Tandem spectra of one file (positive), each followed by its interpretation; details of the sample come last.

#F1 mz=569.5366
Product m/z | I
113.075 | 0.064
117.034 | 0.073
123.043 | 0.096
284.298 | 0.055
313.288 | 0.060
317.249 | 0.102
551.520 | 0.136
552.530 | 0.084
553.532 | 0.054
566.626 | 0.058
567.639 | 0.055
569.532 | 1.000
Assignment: Likely inorganic or metal-containing ion. A better scan would help confirm this. (p = 0.55). RT 8.6 min.

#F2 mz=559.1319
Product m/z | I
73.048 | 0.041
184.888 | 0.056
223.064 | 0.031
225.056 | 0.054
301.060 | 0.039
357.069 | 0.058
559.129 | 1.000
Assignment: Likely siloxane background ion. A better scan would help confirm this. (p = 0.93). RT 8.7 min.

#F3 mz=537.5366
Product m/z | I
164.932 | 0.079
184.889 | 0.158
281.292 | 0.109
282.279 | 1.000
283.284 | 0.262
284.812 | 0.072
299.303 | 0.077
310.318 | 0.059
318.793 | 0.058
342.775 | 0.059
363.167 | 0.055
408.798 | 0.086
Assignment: Tentatively N-[2-(hexadecanoylamino)ethyl]hexadecanamide, CCCCCCCCCCCCCCCC(=O)NCCNC(=O)CCCCCCCCCCCCCCC or a related isomer (C34H68N2O2, [M+H]+). Class: Fatty Acyls. A better scan would help confirm this. (p = 0.53). RT 9.7 min.
Ranked candidates for C34H68N2O2 [M+H]+: N-[2-(hexadecanoylamino)ethyl]hexadecanamide, CCCCCCCCCCCCCCCC(=O)NCCNC(=O)CCCCCCCCCCCCCCC 0.53; not listed 0.47

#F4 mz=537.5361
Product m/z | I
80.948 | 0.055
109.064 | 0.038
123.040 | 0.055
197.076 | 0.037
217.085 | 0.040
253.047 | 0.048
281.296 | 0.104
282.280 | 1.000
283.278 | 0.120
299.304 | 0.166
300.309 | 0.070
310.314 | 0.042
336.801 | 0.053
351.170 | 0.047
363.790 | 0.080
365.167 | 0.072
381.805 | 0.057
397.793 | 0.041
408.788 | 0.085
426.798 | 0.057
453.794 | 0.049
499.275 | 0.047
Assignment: Tentatively N-[2-(hexadecanoylamino)ethyl]hexadecanamide, CCCCCCCCCCCCCCCC(=O)NCCNC(=O)CCCCCCCCCCCCCCC or a related isomer (C34H68N2O2, [M+H]+). Class: Fatty Acyls. (p = 0.63). RT 10.0 min.
Ranked candidates for C34H68N2O2 [M+H]+: N-[2-(hexadecanoylamino)ethyl]hexadecanamide, CCCCCCCCCCCCCCCC(=O)NCCNC(=O)CCCCCCCCCCCCCCC 0.63; not listed 0.37

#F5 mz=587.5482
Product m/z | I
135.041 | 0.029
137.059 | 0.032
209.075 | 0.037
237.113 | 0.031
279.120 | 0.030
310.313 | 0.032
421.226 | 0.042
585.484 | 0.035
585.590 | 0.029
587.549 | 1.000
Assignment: Composition C36H72N2NaO2+; not identified further. Another ion of the same compound would help confirm this. RT 10.2 min.

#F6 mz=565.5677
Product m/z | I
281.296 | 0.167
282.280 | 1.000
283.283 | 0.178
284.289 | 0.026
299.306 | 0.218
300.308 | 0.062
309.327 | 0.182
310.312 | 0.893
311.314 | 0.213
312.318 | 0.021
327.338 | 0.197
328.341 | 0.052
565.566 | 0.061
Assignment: Peaks explained: 310.312 C20H40NO+, 299.306 C18H39N2O+, 282.280 C18H36NO+. [M+H]+ of C36H72N2O2; probably N-[2-(hexadecanoylamino)ethyl]octadecanamide, CCCCCCCCCCCCCCCCCC(=O)NCCNC(=O)CCCCCCCCCCCCCCC or a near isomer. Class: Fatty Acyls. (p = 0.73). RT 10.3 min.
Ranked candidates for C36H72N2O2 [M+H]+: N-[2-(hexadecanoylamino)ethyl]octadecanamide, CCCCCCCCCCCCCCCCCC(=O)NCCNC(=O)CCCCCCCCCCCCCCC 0.73; not listed 0.27

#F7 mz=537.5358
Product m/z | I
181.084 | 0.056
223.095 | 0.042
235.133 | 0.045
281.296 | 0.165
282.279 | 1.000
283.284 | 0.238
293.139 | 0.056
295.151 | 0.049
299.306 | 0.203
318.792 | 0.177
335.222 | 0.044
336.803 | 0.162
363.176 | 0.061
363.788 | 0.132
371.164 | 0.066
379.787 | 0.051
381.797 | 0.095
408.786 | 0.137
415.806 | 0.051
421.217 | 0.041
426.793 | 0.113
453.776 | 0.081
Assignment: Fragment formulas: 299.306 C18H39N2O+, 282.279 C18H36NO+, 281.296 C18H37N2+. Tentatively N-[2-(hexadecanoylamino)ethyl]hexadecanamide, CCCCCCCCCCCCCCCC(=O)NCCNC(=O)CCCCCCCCCCCCCCC or a related isomer (C34H68N2O2, [M+H]+). Class: Fatty Acyls. (p = 0.62). RT 10.8 min.
Ranked candidates for C34H68N2O2 [M+H]+: N-[2-(hexadecanoylamino)ethyl]hexadecanamide, CCCCCCCCCCCCCCCC(=O)NCCNC(=O)CCCCCCCCCCCCCCC 0.62; not listed 0.38

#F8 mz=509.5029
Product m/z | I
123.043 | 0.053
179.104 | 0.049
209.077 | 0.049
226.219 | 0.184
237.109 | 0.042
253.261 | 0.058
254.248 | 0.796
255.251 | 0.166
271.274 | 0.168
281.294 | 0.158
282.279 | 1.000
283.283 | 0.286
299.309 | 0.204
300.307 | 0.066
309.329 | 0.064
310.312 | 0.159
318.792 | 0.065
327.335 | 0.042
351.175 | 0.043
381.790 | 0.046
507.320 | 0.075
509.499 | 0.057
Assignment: Tentatively N-[2-(tetradecanoylamino)ethyl]hexadecanamide, CCCCCCCCCCCCCCCC(=O)NCCNC(=O)CCCCCCCCCCCCC or a related isomer (C32H64N2O2, [M+H]+). A better scan would help confirm this. (p = 0.53). RT 10.8 min.
Ranked candidates for C32H64N2O2 [M+H]+: N-[2-(tetradecanoylamino)ethyl]hexadecanamide, CCCCCCCCCCCCCCCC(=O)NCCNC(=O)CCCCCCCCCCCCC 0.53; not listed 0.47

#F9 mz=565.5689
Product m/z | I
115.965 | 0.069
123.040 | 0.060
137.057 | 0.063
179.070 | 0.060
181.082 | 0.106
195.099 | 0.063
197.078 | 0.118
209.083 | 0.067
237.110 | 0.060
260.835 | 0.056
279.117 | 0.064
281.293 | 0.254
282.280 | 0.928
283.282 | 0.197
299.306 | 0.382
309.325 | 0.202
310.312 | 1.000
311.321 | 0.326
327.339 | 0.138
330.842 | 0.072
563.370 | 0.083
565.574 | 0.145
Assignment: Tentatively N-[2-(hexadecanoylamino)ethyl]octadecanamide, CCCCCCCCCCCCCCCCCC(=O)NCCNC(=O)CCCCCCCCCCCCCCC or a related isomer (C36H72N2O2, [M+H]+). A better scan would help confirm this. (p = 0.66). RT 10.9 min.
Ranked candidates for C36H72N2O2 [M+H]+: N-[2-(hexadecanoylamino)ethyl]octadecanamide, CCCCCCCCCCCCCCCCCC(=O)NCCNC(=O)CCCCCCCCCCCCCCC 0.66; not listed 0.34

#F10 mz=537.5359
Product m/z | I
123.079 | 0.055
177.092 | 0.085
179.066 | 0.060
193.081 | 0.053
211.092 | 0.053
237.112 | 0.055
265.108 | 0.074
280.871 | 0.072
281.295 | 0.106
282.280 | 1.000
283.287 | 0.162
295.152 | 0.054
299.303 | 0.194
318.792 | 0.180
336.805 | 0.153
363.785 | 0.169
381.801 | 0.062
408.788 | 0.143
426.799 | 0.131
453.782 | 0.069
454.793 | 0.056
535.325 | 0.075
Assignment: Ion C34H69N2O2+, likely [M+H]+ of C34H68N2O2; structure open. Class: Fatty Acyls. (p = 0.83). RT 11.1 min.
Ranked candidates for C34H68N2O2 [M+H]+: N-[2-(hexadecanoylamino)ethyl]hexadecanamide, CCCCCCCCCCCCCCCC(=O)NCCNC(=O)CCCCCCCCCCCCCCC 0.38; 2-hexyl-N-[2-(2-hexyldecanoylamino)ethyl]decanamide, CCCCCCCCC(CCCCCC)C(=O)NCCNC(=O)C(CCCCCC)CCCCCCCC 0.05; not listed 0.57

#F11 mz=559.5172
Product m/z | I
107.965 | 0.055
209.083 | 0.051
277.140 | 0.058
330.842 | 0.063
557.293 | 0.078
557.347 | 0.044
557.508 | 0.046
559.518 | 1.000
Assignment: Ion formula probably C34H68N2NaO2+. Another ion of the same compound would help confirm this. RT 11.4 min.

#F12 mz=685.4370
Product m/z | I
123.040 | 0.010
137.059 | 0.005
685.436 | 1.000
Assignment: Ion formula probably C42H63NaO4P+. Another ion of the same compound would help confirm this. RT 11.4 min.

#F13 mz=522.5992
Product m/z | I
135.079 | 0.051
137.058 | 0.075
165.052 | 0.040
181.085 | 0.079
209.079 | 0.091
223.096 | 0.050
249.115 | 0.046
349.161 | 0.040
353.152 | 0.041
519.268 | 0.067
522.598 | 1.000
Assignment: Ion formula probably C36H76N+. A better scan would help confirm this. RT 11.6 min.

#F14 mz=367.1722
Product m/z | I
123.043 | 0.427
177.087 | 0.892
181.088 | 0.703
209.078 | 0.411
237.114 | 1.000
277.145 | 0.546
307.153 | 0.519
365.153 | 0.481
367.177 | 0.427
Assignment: Ion formula probably C17H28NaO7+. A better scan would help confirm this. RT 11.6 min.

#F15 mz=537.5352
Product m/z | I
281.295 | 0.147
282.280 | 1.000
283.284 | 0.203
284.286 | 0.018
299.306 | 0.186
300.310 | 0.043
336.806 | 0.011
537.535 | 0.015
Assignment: Tentatively N-[2-(hexadecanoylamino)ethyl]hexadecanamide, CCCCCCCCCCCCCCCC(=O)NCCNC(=O)CCCCCCCCCCCCCCC or a related isomer (C34H68N2O2, [M+H]+). Class: Fatty Acyls. (p = 0.68). RT 11.7 min.
Ranked candidates for C34H68N2O2 [M+H]+: N-[2-(hexadecanoylamino)ethyl]hexadecanamide, CCCCCCCCCCCCCCCC(=O)NCCNC(=O)CCCCCCCCCCCCCCC 0.68; not listed 0.32

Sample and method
Instrument: maXis
Sample metadata: run type: blank; method: C18 positive ESI maXis
Project: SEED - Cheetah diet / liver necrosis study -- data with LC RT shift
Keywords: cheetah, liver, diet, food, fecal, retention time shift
